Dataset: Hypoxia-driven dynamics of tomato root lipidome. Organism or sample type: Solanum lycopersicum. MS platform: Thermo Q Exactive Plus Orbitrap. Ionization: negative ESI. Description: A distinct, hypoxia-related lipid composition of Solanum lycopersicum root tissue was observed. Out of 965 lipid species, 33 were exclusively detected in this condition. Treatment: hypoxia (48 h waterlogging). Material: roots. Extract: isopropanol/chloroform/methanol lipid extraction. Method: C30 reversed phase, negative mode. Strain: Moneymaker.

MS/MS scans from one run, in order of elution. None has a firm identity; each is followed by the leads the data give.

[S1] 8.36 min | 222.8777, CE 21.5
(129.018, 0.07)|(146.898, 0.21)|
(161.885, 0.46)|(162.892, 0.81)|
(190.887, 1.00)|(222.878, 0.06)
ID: Reads as inorganic or metal-containing ion. (p = 0.80)

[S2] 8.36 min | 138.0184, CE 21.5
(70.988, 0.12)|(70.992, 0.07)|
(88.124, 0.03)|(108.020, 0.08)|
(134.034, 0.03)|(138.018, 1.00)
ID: Reads as inorganic or metal-containing ion. A better scan would help confirm this. (p = 0.78)

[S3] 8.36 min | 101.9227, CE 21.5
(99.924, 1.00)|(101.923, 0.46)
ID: Reads as inorganic or metal-containing ion. A better scan would help confirm this. (p = 0.78) The spectrum may be mixed.

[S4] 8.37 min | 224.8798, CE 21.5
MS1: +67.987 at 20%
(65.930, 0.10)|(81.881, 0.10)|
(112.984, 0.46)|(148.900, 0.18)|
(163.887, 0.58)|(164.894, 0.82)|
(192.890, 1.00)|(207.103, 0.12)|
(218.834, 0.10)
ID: Reads as inorganic or metal-containing ion. (p = 0.80)

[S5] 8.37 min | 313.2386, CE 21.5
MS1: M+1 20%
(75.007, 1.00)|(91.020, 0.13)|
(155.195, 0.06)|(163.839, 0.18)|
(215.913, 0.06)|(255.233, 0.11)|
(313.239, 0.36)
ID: Likely formula C18H34O4 ([M-H]-, ion C18H33O4-). Some main peaks are unassigned, so the spectrum may be mixed.

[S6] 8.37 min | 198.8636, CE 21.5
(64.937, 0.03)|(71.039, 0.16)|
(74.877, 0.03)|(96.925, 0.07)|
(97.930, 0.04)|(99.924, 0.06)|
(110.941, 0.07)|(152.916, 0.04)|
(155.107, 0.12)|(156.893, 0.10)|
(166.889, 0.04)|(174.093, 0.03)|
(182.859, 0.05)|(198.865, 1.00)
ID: Reads as inorganic or metal-containing ion. (p = 0.80) The spectrum may be mixed.

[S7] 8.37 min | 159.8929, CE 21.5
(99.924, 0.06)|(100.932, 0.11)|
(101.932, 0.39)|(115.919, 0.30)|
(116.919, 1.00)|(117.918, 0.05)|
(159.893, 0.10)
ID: Reads as inorganic or metal-containing ion. (p = 0.80) The spectrum may be mixed.

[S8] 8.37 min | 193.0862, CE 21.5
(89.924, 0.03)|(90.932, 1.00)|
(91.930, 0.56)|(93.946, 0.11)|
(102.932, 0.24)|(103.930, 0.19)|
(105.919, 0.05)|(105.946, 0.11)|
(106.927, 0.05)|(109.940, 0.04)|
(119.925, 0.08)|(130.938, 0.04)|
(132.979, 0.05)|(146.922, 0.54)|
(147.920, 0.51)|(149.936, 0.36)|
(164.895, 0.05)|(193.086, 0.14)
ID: Reads as inorganic or metal-containing ion. (p = 0.80) The spectrum may be mixed.

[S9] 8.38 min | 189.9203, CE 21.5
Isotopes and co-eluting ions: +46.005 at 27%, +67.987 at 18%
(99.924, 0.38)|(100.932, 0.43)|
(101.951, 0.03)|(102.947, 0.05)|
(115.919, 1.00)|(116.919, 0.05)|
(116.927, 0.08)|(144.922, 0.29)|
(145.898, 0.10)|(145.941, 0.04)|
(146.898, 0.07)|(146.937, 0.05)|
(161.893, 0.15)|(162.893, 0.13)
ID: Reads as inorganic or metal-containing ion. (p = 0.80)

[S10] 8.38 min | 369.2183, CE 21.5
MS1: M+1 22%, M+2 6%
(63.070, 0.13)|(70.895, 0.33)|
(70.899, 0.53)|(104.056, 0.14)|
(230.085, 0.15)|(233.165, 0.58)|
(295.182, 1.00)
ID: Ion formula probably C22H29N2O3-. A better scan would help confirm this. (p = 0.69).
Peaks:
  m/z 233.165 C14H21N2O-
  m/z 295.182 C19H23N2O- loss of C3H6O2

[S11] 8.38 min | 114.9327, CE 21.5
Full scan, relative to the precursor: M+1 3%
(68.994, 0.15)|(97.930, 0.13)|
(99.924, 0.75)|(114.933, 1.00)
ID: Reads as inorganic or metal-containing ion. A better scan would help confirm this. (p = 0.78)

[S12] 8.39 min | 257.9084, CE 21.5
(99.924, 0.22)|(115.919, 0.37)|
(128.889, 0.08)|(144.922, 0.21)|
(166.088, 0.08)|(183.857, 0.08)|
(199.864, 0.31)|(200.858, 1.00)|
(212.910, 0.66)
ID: Reads as inorganic or metal-containing ion. (p = 0.80)

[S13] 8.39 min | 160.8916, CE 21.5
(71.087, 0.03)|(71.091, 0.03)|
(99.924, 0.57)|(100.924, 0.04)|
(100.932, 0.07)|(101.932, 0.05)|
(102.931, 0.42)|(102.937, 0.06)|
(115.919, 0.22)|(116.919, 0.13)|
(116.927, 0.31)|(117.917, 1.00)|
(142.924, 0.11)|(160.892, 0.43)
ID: Reads as inorganic or metal-containing ion. (p = 0.80) The spectrum may be mixed.

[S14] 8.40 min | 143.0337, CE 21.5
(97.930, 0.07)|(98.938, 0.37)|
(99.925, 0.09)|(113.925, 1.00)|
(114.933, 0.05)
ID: Reads as inorganic or metal-containing ion. (p = 0.80) The spectrum may be mixed.

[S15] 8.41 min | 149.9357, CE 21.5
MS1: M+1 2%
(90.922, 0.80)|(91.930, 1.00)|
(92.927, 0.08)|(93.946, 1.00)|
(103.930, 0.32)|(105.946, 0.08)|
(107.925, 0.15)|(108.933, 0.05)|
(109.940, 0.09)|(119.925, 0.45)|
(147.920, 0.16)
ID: Reads as inorganic or metal-containing ion. (p = 0.80)

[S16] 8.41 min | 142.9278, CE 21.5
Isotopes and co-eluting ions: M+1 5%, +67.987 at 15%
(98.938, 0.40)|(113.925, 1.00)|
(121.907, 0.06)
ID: Reads as inorganic or metal-containing ion. A better scan would help confirm this. (p = 0.78)

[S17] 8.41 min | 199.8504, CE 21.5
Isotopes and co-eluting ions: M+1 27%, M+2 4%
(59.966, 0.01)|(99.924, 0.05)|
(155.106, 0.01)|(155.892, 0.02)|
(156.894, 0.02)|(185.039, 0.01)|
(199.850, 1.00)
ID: Reads as inorganic or metal-containing ion. (p = 0.80)

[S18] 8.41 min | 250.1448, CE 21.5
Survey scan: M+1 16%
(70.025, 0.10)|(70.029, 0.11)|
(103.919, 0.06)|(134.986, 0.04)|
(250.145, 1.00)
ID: Reads as inorganic or metal-containing ion. A better scan would help confirm this. (p = 0.78)

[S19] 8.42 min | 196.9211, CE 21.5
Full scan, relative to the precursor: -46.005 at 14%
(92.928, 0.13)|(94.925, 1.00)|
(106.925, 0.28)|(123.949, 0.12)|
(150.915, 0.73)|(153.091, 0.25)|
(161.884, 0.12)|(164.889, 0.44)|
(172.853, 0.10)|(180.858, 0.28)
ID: Reads as inorganic or metal-containing ion. (p = 0.80)
